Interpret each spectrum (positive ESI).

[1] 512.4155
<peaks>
<Peak mz="81.070" i="519" ion="C6H9+"/>
<Peak mz="89.060" i="857" ion="C4H9O2+"/>
<Peak mz="95.085" i="700" ion="C7H11+"/>
<Peak mz="107.086" i="324" ion="C8H11+"/>
<Peak mz="109.101" i="456" ion="C8H13+"/>
<Peak mz="119.085" i="240" ion="C9H11+"/>
<Peak mz="121.101" i="281" ion="C9H13+"/>
<Peak mz="123.117" i="272" ion="C9H15+"/>
<Peak mz="133.086" i="589" ion="C6H13O3+"/>
<Peak mz="135.117" i="167" ion="C10H15+"/>
<Peak mz="256.264" i="1000" ion="C16H34NO+"/>
<Peak mz="283.264" i="726"/>
<Peak mz="458.371" i="269"/>
<Peak mz="459.338" i="192"/>
</peaks>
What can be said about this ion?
Best ion formula, uncertain: C26H58NO8+. Eluted at 10.9 min.

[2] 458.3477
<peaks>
<Peak mz="85.101" i="227" ion="C6H13+"/>
<Peak mz="89.060" i="836"/>
<Peak mz="93.070" i="209" ion="C7H9+"/>
<Peak mz="95.086" i="176" ion="C7H11+"/>
<Peak mz="121.065" i="832" ion="C8H9O+"/>
<Peak mz="133.086" i="668"/>
<Peak mz="165.091" i="584" ion="C10H13O2+"/>
<Peak mz="209.117" i="230" ion="C12H17O3+"/>
<Peak mz="247.206" i="207" ion="C17H27O+"/>
<Peak mz="291.231" i="256"/>
<Peak mz="315.180" i="1000" ion="C16H27O6+ loss of C9H21N"/>
<Peak mz="387.329" i="436"/>
<Peak mz="405.344" i="176"/>
<Peak mz="441.321" i="299" ion="C25H45O6+ loss of NH3"/>
</peaks>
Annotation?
[M+NH4]+ of C25H44O6; a weak lead is CCCCCCCCCc1ccc(OCCOCCOCCOCCOCCO)cc1 or something close to it. Likely class: Benzene and substituted derivatives. Eluted at 10.7 min.
Chance of each structure for C25H44O6 [M+NH4]+: 0.28 CCCCCCC(C)(C)c1ccc(OCCOCCOCCOCCOCCO)cc1; 0.14 CCCCCCCCCc1ccc(OCCOCCOCCOCCOCCO)cc1; 0.58 something else

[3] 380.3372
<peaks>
<Peak mz="85.101" i="153" ion="C6H13+"/>
<Peak mz="89.060" i="1000"/>
<Peak mz="97.101" i="35"/>
<Peak mz="107.070" i="62" ion="C4H11O3+"/>
<Peak mz="133.086" i="421"/>
<Peak mz="151.096" i="63" ion="C6H15O4+"/>
<Peak mz="177.112" i="100"/>
<Peak mz="195.123" i="359" ion="C8H19O5+ loss of C12H27N"/>
<Peak mz="257.248" i="39"/>
<Peak mz="363.311" i="414" ion="C20H43O5+ loss of NH3"/>
</peaks>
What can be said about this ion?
Likely 3,6,9,12-Tetraoxatetracosan-1-ol, CCCCCCCCCCCCOCCOCCOCCOCCO or a close isomer (C20H42O5, [M+NH4]+). Eluted at 10.9 min.
Chance of each structure for C20H42O5 [M+NH4]+: 0.83 3,6,9,12-Tetraoxatetracosan-1-ol, CCCCCCCCCCCCOCCOCCOCCOCCO; 0.06 2-[2-[2-[2-(3-methylundecoxy)ethoxy]ethoxy]ethoxy]ethanol, CCCCCCCCC(C)CCOCCOCCOCCOCCO; 0.11 something else

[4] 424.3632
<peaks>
<Peak mz="85.101" i="173" ion="C6H13+"/>
<Peak mz="89.060" i="1000"/>
<Peak mz="97.101" i="38"/>
<Peak mz="99.117" i="22"/>
<Peak mz="107.070" i="24"/>
<Peak mz="111.117" i="28"/>
<Peak mz="117.091" i="24"/>
<Peak mz="133.086" i="535"/>
<Peak mz="151.096" i="39"/>
<Peak mz="177.112" i="103"/>
<Peak mz="195.123" i="29"/>
<Peak mz="239.149" i="181" ion="C10H23O6+ loss of C12H27N"/>
<Peak mz="257.247" i="54"/>
<Peak mz="407.337" i="248" ion="C22H47O6+ loss of NH3"/>
</peaks>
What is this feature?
Likely Laureth-5, CCCCCCCCCCCCOCCOCCOCCOCCOCCO or a close isomer (C22H46O6, [M+NH4]+). Likely class: Organooxygen compounds. Eluted at 10.9 min.
Chance of each structure for C22H46O6 [M+NH4]+: 0.82 Laureth-5, CCCCCCCCCCCCOCCOCCOCCOCCOCCO; 0.18 something else

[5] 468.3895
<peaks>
<Peak mz="85.101" i="164" ion="C6H13+"/>
<Peak mz="87.044" i="24"/>
<Peak mz="89.060" i="1000"/>
<Peak mz="97.101" i="37"/>
<Peak mz="111.117" i="27"/>
<Peak mz="117.091" i="30"/>
<Peak mz="133.086" i="538"/>
<Peak mz="177.112" i="166"/>
<Peak mz="195.123" i="28"/>
<Peak mz="257.248" i="86" ion="C16H33O2+"/>
<Peak mz="283.175" i="155" ion="C12H27O7+ loss of C12H27N"/>
<Peak mz="301.274" i="38"/>
<Peak mz="447.347" i="26"/>
<Peak mz="451.363" i="205" ion="C24H51O7+ loss of NH3"/>
</peaks>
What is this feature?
Likely formula C24H50O7 ([M+NH4]+, ion C24H54NO7+). Eluted at 10.9 min.
Chance of each structure for C24H50O7 [M+NH4]+: 0.38 Hexaethylene glycol monododecyl ether, CCCCCCCCCCCCOCCOCCOCCOCCOCCOCCO; 0.05 CCCCCCCCCCC(C)OCCOCCOCCOCCOCCOCCO (in silico); 0.57 something else

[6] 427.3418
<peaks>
<Peak mz="81.070" i="200" ion="C6H9+"/>
<Peak mz="83.086" i="82" ion="C6H11+"/>
<Peak mz="93.070" i="73" ion="C7H9+"/>
<Peak mz="95.086" i="259" ion="C7H11+"/>
<Peak mz="97.101" i="79" ion="C7H13+"/>
<Peak mz="109.101" i="175" ion="C8H13+"/>
<Peak mz="121.101" i="136" ion="C9H13+"/>
<Peak mz="123.117" i="86" ion="C9H15+"/>
<Peak mz="135.117" i="100" ion="C10H15+"/>
<Peak mz="324.326" i="403"/>
<Peak mz="345.315" i="86" ion="C24H41O+ loss of CH6O4"/>
<Peak mz="363.326" i="140" ion="C24H43O2+ loss of CH2O2 + H2O"/>
<Peak mz="373.310" i="514" ion="C25H41O2+ loss of 3 H2O"/>
<Peak mz="391.321" i="1000" ion="C25H43O3+ loss of 2 H2O"/>
</peaks>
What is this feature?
Likely formula C25H46O5 ([M+H]+, ion C25H47O5+). Eluted at 10.7 min.

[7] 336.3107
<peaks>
<Peak mz="81.070" i="136" ion="C6H9+"/>
<Peak mz="83.086" i="94" ion="C6H11+"/>
<Peak mz="85.101" i="183" ion="C6H13+"/>
<Peak mz="89.060" i="1000"/>
<Peak mz="95.086" i="148" ion="C7H11+"/>
<Peak mz="97.101" i="97" ion="C7H13+"/>
<Peak mz="107.070" i="54" ion="C4H11O3+"/>
<Peak mz="109.101" i="95" ion="C8H13+"/>
<Peak mz="121.101" i="52" ion="C9H13+"/>
<Peak mz="123.117" i="54" ion="C9H15+"/>
<Peak mz="133.086" i="296"/>
<Peak mz="151.097" i="712" ion="C6H15O4+ loss of C12H27N"/>
<Peak mz="301.289" i="82"/>
<Peak mz="319.282" i="220"/>
</peaks>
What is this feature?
[M+NH4]+ of C18H38O4; a weak lead is Triethylene Glycol Monododecyl Ether, CCCCCCCCCCCCOCCOCCOCCO or something close to it. Eluted at 10.9 min.
Chance of each structure for C18H38O4 [M+NH4]+: 0.70 Triethylene Glycol Monododecyl Ether, CCCCCCCCCCCCOCCOCCOCCO; 0.06 2-[2-[2-(10-methylundecoxy)ethoxy]ethoxy]ethanol, CC(C)CCCCCCCCCOCCOCCOCCO; 0.05 2-[2-[2-(3-methylundecoxy)ethoxy]ethoxy]ethanol, CCCCCCCCC(C)CCOCCOCCOCCO; 0.04 2-[2-[2-(9-methylundecoxy)ethoxy]ethoxy]ethanol, CCC(C)CCCCCCCCOCCOCCOCCO; 0.03 2-[2-[2-(5-methylundecoxy)ethoxy]ethoxy]ethanol, CCCCCCC(C)CCCCOCCOCCOCCO; 0.12 something else

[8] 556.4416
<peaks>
<Peak mz="81.070" i="118" ion="C6H9+"/>
<Peak mz="85.101" i="148" ion="C6H13+"/>
<Peak mz="89.060" i="1000" ion="C4H9O2+"/>
<Peak mz="93.070" i="92" ion="C7H9+"/>
<Peak mz="95.085" i="220" ion="C7H11+"/>
<Peak mz="97.102" i="90" ion="C7H13+"/>
<Peak mz="109.101" i="121" ion="C8H13+"/>
<Peak mz="117.091" i="98" ion="C6H13O2+"/>
<Peak mz="121.101" i="118" ion="C9H13+"/>
<Peak mz="123.117" i="100" ion="C9H15+"/>
<Peak mz="133.086" i="629" ion="C6H13O3+"/>
<Peak mz="177.112" i="217" ion="C8H17O4+"/>
<Peak mz="485.407" i="203"/>
<Peak mz="503.405" i="156"/>
</peaks>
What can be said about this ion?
Best ion formula, uncertain: C28H62NO9+. Likely class: Organooxygen compounds. Eluted at 10.9 min.

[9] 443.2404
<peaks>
<Peak mz="81.070" i="110" ion="C6H9+"/>
<Peak mz="83.086" i="67" ion="C6H11+"/>
<Peak mz="93.070" i="70" ion="C7H9+"/>
<Peak mz="95.086" i="138" ion="C7H11+"/>
<Peak mz="107.085" i="63" ion="C8H11+"/>
<Peak mz="109.101" i="91" ion="C8H13+"/>
<Peak mz="121.101" i="115" ion="C9H13+"/>
<Peak mz="135.117" i="83" ion="C10H15+"/>
<Peak mz="139.112" i="99" ion="C9H15O+"/>
<Peak mz="183.099" i="108" ion="C8H16NaO3+"/>
<Peak mz="245.176" i="79"/>
<Peak mz="331.115" i="82" ion="C16H20NaO6+ loss of C8H16"/>
<Peak mz="390.309" i="184"/>
<Peak mz="443.238" i="1000" ion="C24H36NaO6+ precursor"/>
</peaks>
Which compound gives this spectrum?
Best ion formula, uncertain: C24H36NaO6+. Eluted at 10.8 min.

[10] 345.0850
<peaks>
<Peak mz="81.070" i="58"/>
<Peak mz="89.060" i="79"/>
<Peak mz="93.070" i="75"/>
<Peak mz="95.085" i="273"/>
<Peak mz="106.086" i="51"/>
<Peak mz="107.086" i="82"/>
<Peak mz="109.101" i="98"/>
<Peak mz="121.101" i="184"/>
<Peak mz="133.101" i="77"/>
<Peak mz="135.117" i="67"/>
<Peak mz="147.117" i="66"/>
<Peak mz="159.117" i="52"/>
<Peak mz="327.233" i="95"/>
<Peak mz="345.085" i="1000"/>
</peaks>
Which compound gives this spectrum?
Low-mass fragments fit 135.117 C10H15+, 133.101 C10H13+, 121.101 C9H13+, 109.101 C8H13+, 107.086 C8H11+, 106.086 C4H12NO2+, 95.085 C7H11+, 93.070 C7H9+, 89.060 C4H9O2+, 81.070 C6H9+. Commonly read as 89.060 (polyethylene glycol unit), though other structures fit. Formula candidates: C14H18ClN2O6+ 0.26; C13H18N2O7P+ 0.22. Eluted at 10.9 min.

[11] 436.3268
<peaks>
<Peak mz="85.101" i="31"/>
<Peak mz="87.044" i="41" ion="C4H7O2+"/>
<Peak mz="95.086" i="105" ion="C7H11+"/>
<Peak mz="97.101" i="33"/>
<Peak mz="109.101" i="37"/>
<Peak mz="121.102" i="32"/>
<Peak mz="123.117" i="28"/>
<Peak mz="149.023" i="92" ion="C8H5O3+"/>
<Peak mz="157.122" i="1000" ion="C9H17O2+"/>
<Peak mz="187.097" i="33"/>
<Peak mz="273.131" i="27"/>
<Peak mz="289.143" i="31"/>
<Peak mz="413.238" i="33"/>
<Peak mz="418.336" i="165"/>
</peaks>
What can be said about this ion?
Best ion formula, uncertain: C22H46NO7+. Eluted at 10.9 min.

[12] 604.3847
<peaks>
<Peak mz="87.044" i="322" ion="C4H7O2+"/>
<Peak mz="121.065" i="172" ion="C8H9O+"/>
<Peak mz="163.075" i="106" ion="C10H11O2+"/>
<Peak mz="177.127" i="1000" ion="C12H17O+"/>
<Peak mz="207.102" i="532" ion="C12H15O3+"/>
<Peak mz="219.138" i="70" ion="C14H19O2+"/>
<Peak mz="263.164" i="592" ion="C16H23O3+"/>
<Peak mz="475.233" i="20"/>
</peaks>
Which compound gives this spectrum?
[M+NH4]+ of C34H50O8, probably Cc1cc(CCC(=O)OCCOCCOCCOC(=O)CCc2cc(C)c(O)c(C(C)(C)C)c2)cc(C(C)(C)C)c1O. Likely class: Benzene and substituted derivatives. Eluted at 10.6 min.
Chance of each structure for C34H50O8 [M+NH4]+: 0.85 Cc1cc(CCC(=O)OCCOCCOCCOC(=O)CCc2cc(C)c(O)c(C(C)(C)C)c2)cc(C(C)(C)C)c1O; 0.15 something else

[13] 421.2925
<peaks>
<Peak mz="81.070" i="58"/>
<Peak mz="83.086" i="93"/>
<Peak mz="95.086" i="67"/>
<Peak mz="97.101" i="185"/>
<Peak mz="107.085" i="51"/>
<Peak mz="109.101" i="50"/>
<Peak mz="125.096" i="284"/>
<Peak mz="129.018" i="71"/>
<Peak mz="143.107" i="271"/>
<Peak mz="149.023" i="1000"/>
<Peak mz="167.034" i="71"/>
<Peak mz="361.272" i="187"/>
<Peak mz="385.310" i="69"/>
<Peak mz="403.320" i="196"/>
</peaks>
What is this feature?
Best ion formula, uncertain: C23H42NaO5+. This ion alone may not settle the call. Eluted at 10.8 min.

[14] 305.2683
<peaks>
<Peak mz="85.101" i="171" ion="C6H13+"/>
<Peak mz="89.060" i="1000"/>
<Peak mz="95.086" i="27"/>
<Peak mz="107.070" i="65" ion="C4H11O3+ loss of C13H26O"/>
<Peak mz="121.101" i="27"/>
<Peak mz="133.086" i="172"/>
<Peak mz="151.097" i="327" ion="C6H15O4+ loss of C11H22"/>
<Peak mz="287.236" i="22"/>
</peaks>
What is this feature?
Likely 2-[2-(2-undecoxyethoxy)ethoxy]ethanol, CCCCCCCCCCCOCCOCCOCCO or a close isomer (C17H36O4, [M+H]+). Likely class: Organooxygen compounds. Eluted at 10.7 min.
Chance of each structure for C17H36O4 [M+H]+: 0.71 2-[2-(2-undecoxyethoxy)ethoxy]ethanol, CCCCCCCCCCCOCCOCCOCCO; 0.03 2-[2-[2-(8-methyldecoxy)ethoxy]ethoxy]ethanol, CCC(C)CCCCCCCOCCOCCOCCO; 0.26 something else

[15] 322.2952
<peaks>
<Peak mz="85.101" i="176" ion="C6H13+"/>
<Peak mz="89.060" i="1000"/>
<Peak mz="95.086" i="21"/>
<Peak mz="107.070" i="68" ion="C4H11O3+"/>
<Peak mz="133.086" i="264"/>
<Peak mz="151.097" i="940" ion="C6H15O4+ loss of C11H25N"/>
<Peak mz="185.154" i="28"/>
<Peak mz="243.232" i="21"/>
<Peak mz="305.269" i="202" ion="C17H37O4+ loss of NH3"/>
</peaks>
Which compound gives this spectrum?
[M+NH4]+ of C17H36O4; a weak lead is 2-[2-(2-undecoxyethoxy)ethoxy]ethanol, CCCCCCCCCCCOCCOCCOCCO or something close to it. Likely class: Organooxygen compounds. Eluted at 10.7 min.
Chance of each structure for C17H36O4 [M+NH4]+: 0.69 2-[2-(2-undecoxyethoxy)ethoxy]ethanol, CCCCCCCCCCCOCCOCCOCCO; 0.07 2-[2-[2-(9-methyldecoxy)ethoxy]ethoxy]ethanol, CC(C)CCCCCCCCOCCOCCOCCO; 0.24 something else

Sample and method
Source given for the study: environmental samples
Acquired on: Q Exactive
Study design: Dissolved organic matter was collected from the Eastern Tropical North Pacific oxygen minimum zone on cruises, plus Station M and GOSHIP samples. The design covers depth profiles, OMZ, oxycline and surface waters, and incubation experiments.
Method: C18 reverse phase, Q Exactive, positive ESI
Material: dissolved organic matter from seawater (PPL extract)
Extract: solid phase extraction (PPL), methanol
Study: Lab ETNP 2017 and 2018
Accession: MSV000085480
